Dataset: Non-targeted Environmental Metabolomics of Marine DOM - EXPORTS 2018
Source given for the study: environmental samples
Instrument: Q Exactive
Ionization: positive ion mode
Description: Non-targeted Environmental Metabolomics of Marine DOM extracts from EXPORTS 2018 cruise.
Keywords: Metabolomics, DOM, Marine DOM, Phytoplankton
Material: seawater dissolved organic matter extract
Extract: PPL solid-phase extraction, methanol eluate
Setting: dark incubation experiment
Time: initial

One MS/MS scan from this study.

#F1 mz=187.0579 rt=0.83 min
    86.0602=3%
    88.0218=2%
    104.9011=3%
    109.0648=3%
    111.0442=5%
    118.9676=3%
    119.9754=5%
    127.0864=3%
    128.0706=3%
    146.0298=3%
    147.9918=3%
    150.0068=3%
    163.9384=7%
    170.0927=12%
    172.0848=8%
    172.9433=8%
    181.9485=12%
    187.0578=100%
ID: Ion formula probably C6H12NaO5+. A better scan would help confirm this.
